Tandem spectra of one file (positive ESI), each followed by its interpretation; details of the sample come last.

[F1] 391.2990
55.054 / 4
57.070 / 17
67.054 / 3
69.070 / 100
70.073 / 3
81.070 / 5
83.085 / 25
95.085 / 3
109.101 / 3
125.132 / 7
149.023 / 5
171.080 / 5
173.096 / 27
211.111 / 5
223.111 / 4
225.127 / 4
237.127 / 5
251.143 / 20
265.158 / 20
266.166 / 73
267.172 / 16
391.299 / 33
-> Ranked ion formulas (unconfirmed): C28H39O+, score 0.74. If C28H39O+: fragments: 265.158 C19H21O+, 251.143 C18H19O+, 237.127 C17H17O+, 225.127 C16H17O+, 211.111 C15H15O+, 173.096 C12H13O+, 171.080 C12H11O+, 125.132 C9H17+, 83.085 C6H11+, 81.070 C6H9+, 69.070 C5H9+, 57.070 C4H9+, 55.054 C4H7+. Observed at 9.7 min.

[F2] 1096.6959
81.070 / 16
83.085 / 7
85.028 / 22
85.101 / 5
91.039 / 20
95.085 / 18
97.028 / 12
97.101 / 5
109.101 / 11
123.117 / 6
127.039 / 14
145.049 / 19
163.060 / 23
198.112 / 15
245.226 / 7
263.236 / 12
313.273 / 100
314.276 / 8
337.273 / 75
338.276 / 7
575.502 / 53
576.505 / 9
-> By mass alone: 145.049 C6H9O4+, 127.039 C6H7O3+, 123.117 C9H15+, 109.101 C8H13+, 97.028 C5H5O2+, 95.085 C7H11+, 91.039 C3H7O3+, 85.101 C6H13+, 85.028 C4H5O2+, 83.085 C6H11+, 81.070 C6H9+. Observed at 9.7 min.

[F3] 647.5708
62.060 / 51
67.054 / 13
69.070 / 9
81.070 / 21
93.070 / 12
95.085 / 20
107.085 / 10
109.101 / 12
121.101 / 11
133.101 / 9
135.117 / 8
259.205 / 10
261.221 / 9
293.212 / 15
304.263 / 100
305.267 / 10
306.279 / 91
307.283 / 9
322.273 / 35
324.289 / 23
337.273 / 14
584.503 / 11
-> Tentative composition C40H75N2O4+. Another ion of the same compound would help confirm this. (p = 0.90). Observed at 9.7 min.
Assigned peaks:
- 62.060: C2H8NO+
- 67.054: C5H7+
- 69.070: C5H9+
- 81.070: C6H9+
- 93.070: C7H9+
- 95.085: C7H11+
- 107.085: C8H11+
- 109.101: C8H13+
- 133.101: C10H13+
- 135.117: C10H15+
- 259.205: C18H27O+
- 261.221: C18H29O+
- 293.212: C18H29O3+
- 304.263: C20H34NO+
- 306.279: C20H36NO+
- 322.273: C20H36NO2+
- 324.289: C20H38NO2+
- 337.273: C21H37O3+
- 584.503: C38H66NO3+ (loss of C2H9NO)

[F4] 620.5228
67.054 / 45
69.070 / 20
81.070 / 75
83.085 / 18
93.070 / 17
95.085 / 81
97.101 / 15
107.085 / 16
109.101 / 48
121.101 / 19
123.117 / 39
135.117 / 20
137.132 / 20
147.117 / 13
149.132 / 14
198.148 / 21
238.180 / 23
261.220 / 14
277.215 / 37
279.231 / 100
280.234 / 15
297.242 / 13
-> Tentative composition C38H70NO5+. (p = 0.78). Observed at 9.7 min.
Assigned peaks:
- 67.054: C5H7+
- 69.070: C5H9+
- 81.070: C6H9+
- 83.085: C6H11+
- 93.070: C7H9+
- 95.085: C7H11+
- 97.101: C7H13+
- 107.085: C8H11+
- 109.101: C8H13+
- 123.117: C9H15+
- 135.117: C10H15+
- 137.132: C10H17+
- 147.117: C11H15+
- 149.132: C11H17+
- 198.148: C11H20NO2+
- 238.180: C14H24NO2+
- 261.220: C18H29O+
- 277.215: C18H29O2+
- 279.231: C18H31O2+
- 297.242: C18H33O3+

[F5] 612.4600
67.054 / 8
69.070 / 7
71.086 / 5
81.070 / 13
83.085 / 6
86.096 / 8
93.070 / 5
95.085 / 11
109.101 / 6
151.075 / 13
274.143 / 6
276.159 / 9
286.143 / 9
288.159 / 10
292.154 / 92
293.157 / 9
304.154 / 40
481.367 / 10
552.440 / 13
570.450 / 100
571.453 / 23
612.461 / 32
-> Mass differences fit C2H2O to 570.450, C2H4O2 to 552.440. Ranked ion formulas (unconfirmed): C38H62NO5+, score 0.74. If C38H62NO5+: fragments: 570.450 C36H60NO4+, 552.440 C36H58NO3+, 481.367 C32H49O3+, 304.154 C17H22NO4+, 292.154 C16H22NO4+, 288.159 C17H22NO3+, 286.143 C17H20NO3+, 276.159 C16H22NO3+, 274.143 C16H20NO3+, 151.075 C9H11O2+, 109.101 C8H13+, 95.085 C7H11+, 93.070 C7H9+, 83.085 C6H11+, 81.070 C6H9+, 71.086 C5H11+, 69.070 C5H9+, 67.054 C5H7+. Observed at 9.7 min.

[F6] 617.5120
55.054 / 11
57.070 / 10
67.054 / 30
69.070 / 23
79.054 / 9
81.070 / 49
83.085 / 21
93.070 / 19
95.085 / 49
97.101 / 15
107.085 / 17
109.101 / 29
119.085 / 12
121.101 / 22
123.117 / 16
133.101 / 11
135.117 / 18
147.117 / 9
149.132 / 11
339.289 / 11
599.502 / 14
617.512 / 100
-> Tentative composition C39H69O5+. (p = 0.70). Observed at 9.7 min.
Assigned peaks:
- 55.054: C4H7+
- 57.070: C4H9+
- 67.054: C5H7+
- 69.070: C5H9+
- 79.054: C6H7+
- 81.070: C6H9+
- 83.085: C6H11+
- 93.070: C7H9+
- 95.085: C7H11+
- 97.101: C7H13+
- 107.085: C8H11+
- 109.101: C8H13+
- 119.085: C9H11+
- 123.117: C9H15+
- 133.101: C10H13+
- 135.117: C10H15+
- 147.117: C11H15+
- 149.132: C11H17+
- 339.289: C21H39O3+
- 599.502: C39H67O4+ (loss of H2O)
- 617.512: precursor

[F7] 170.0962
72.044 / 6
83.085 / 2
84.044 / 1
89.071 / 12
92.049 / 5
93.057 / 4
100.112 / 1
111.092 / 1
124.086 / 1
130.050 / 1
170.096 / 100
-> The ion is C12H12N+. Observed at 9.8 min.

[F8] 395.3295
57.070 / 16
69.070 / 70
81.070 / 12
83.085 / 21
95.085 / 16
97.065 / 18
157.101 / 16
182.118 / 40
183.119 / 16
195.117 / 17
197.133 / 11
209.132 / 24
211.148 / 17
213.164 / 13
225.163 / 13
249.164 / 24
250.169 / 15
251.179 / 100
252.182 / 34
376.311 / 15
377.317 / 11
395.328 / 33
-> The ion is C28H43O+. This scan alone may not settle the call. (p = 0.91). Observed at 9.8 min.
Assigned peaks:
- 57.070: C4H9+
- 69.070: C5H9+
- 81.070: C6H9+
- 83.085: C6H11+
- 95.085: C7H11+
- 97.065: C6H9O+
- 157.101: C12H13+
- 195.117: C15H15+
- 197.133: C15H17+ (loss of C13H26O)
- 209.132: C16H17+ (loss of C12H26O)
- 211.148: C16H19+ (loss of C12H24O)
- 213.164: C16H21+ (loss of C12H22O)
- 225.163: C17H21+ (loss of C11H22O)
- 251.179: C19H23+ (loss of C9H20O)
- 376.311: C28H40+•
- 395.328: precursor
Candidates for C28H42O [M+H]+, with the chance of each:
- CC(C)C(C)C=CC(C)C1CCC2C3C=CC4=CC(=O)CCC4(C)C3CCC12C 0.26
- CC(C)C(C)C=CC(C)C1CCC2C1CCC1C3(C)CCC(=O)C=C3C=CC21C 0.08
- none of these 0.66

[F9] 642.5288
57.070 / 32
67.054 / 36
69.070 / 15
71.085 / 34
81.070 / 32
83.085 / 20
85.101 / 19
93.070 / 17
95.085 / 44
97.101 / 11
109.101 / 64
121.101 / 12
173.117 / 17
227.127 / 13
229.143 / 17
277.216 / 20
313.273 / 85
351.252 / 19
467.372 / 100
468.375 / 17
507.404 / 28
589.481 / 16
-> Tentative composition C37H72NO7+. (p = 0.69). Observed at 9.8 min.
Assigned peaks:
- 57.070: C4H9+
- 67.054: C5H7+
- 69.070: C5H9+
- 71.085: C5H11+
- 81.070: C6H9+
- 83.085: C6H11+
- 85.101: C6H13+
- 93.070: C7H9+
- 95.085: C7H11+
- 97.101: C7H13+
- 109.101: C8H13+
- 173.117: C9H17O3+
- 227.127: C12H19O4+
- 229.143: C12H21O4+
- 277.216: C18H29O2+
- 313.273: C19H37O3+
- 351.252: C21H35O4+
- 467.372: C28H51O5+ (loss of C9H21NO2)
- 589.481: C37H65O5+ (loss of 2 H2O + NH3)

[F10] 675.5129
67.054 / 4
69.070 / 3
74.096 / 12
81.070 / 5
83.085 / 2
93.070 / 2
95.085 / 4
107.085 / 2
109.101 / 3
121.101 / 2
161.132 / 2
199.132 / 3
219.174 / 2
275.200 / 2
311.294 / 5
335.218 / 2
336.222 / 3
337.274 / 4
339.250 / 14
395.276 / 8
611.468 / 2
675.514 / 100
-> Tentative composition C39H72NaO7+. Observed at 9.8 min.
Assigned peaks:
- 67.054: C5H7+
- 69.070: C5H9+
- 81.070: C6H9+
- 83.085: C6H11+
- 93.070: C7H9+
- 95.085: C7H11+
- 107.085: C8H11+
- 109.101: C8H13+
- 161.132: C12H17+
- 199.132: C11H19O3+
- 219.174: C15H23O+
- 275.200: C18H27O2+
- 311.294: C20H39O2+
- 335.218: C18H32NaO4+
- 337.274: C21H37O3+
- 339.250: C18H36NaO4+
- 395.276: C21H40NaO5+
- 675.514: precursor

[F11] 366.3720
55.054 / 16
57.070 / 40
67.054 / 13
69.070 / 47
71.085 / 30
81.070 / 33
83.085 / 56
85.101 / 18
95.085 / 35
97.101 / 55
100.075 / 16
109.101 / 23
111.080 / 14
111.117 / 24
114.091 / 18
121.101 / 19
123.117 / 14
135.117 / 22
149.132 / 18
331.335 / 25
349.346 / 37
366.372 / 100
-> C24H48NO+; most likely C24H47NO as [M+H]+. No structure assigned. Likely class: Fatty Acyls. (p = 0.95). Observed at 9.8 min.
Assigned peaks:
- 55.054: C4H7+
- 57.070: C4H9+
- 67.054: C5H7+
- 69.070: C5H9+
- 71.085: C5H11+
- 81.070: C6H9+
- 83.085: C6H11+
- 85.101: C6H13+
- 95.085: C7H11+
- 97.101: C7H13+
- 100.075: C5H10NO+
- 109.101: C8H13+
- 111.080: C7H11O+
- 111.117: C8H15+
- 114.091: C6H12NO+
- 123.117: C9H15+
- 135.117: C10H15+
- 149.132: C11H17+
- 331.335: C24H43+ (loss of H2O + NH3)
- 349.346: C24H45O+ (loss of NH3)
- 366.372: precursor

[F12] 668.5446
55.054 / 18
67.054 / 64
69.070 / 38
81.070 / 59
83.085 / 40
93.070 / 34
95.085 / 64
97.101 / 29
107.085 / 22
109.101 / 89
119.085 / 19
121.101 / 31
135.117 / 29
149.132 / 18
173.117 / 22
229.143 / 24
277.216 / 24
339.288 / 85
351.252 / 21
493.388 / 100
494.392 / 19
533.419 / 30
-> Tentative composition C39H74NO7+. Observed at 9.8 min.
Assigned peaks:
- 55.054: C4H7+
- 67.054: C5H7+
- 69.070: C5H9+
- 81.070: C6H9+
- 83.085: C6H11+
- 93.070: C7H9+
- 95.085: C7H11+
- 97.101: C7H13+
- 107.085: C8H11+
- 109.101: C8H13+
- 119.085: C9H11+
- 135.117: C10H15+
- 149.132: C11H17+
- 173.117: C9H17O3+
- 229.143: C12H21O4+
- 277.216: C18H29O2+
- 339.288: C21H39O3+
- 351.252: C21H35O4+
- 493.388: C30H53O5+ (loss of C9H21NO2)

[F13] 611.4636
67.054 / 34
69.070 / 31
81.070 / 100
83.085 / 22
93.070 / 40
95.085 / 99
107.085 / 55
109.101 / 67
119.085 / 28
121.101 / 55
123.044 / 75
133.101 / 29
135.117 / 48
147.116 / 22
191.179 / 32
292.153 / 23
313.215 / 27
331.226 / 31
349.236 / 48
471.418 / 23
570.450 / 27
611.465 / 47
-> Tentative composition C39H63O5+. Another ion of the same compound would help confirm this. (p = 0.64). Observed at 9.8 min.
Assigned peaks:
- 67.054: C5H7+
- 69.070: C5H9+
- 81.070: C6H9+
- 83.085: C6H11+
- 93.070: C7H9+
- 95.085: C7H11+
- 107.085: C8H11+
- 109.101: C8H13+
- 119.085: C9H11+
- 123.044: C7H7O2+
- 133.101: C10H13+
- 135.117: C10H15+
- 147.116: C11H15+
- 191.179: C14H23+
- 313.215: C21H29O2+
- 331.226: C21H31O3+
- 349.236: C21H33O4+
- 471.418: C32H55O2+ (loss of C7H8O3)
- 611.465: precursor

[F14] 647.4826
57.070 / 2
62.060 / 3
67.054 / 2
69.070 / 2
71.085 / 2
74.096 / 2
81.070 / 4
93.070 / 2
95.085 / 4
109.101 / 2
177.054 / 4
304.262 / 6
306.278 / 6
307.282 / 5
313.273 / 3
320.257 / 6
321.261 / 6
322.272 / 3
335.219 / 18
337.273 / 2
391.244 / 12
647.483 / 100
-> Tentative composition C37H68NaO7+. Observed at 9.8 min.
Assigned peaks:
- 57.070: C4H9+
- 67.054: C5H7+
- 69.070: C5H9+
- 71.085: C5H11+
- 81.070: C6H9+
- 93.070: C7H9+
- 95.085: C7H11+
- 109.101: C8H13+
- 177.054: C10H9O3+
- 313.273: C19H37O3+
- 335.219: C18H32NaO4+
- 337.273: C21H37O3+
- 391.244: C21H36NaO5+
- 647.483: precursor

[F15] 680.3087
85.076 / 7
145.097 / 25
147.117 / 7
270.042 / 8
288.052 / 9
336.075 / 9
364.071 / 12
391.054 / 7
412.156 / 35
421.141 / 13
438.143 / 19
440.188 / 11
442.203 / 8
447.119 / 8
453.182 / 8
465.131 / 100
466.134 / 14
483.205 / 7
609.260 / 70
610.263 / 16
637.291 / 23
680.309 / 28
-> By mass alone: 147.117 C11H15+, 145.097 C6H13N2O2+, 85.076 C4H9N2+. Observed at 9.8 min.

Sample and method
Species: Alternaria
MS platform: Q Exactive
This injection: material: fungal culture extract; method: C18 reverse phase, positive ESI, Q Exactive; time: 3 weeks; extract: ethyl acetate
Title: Chemical and Genetic Fungal Diversity
MassIVE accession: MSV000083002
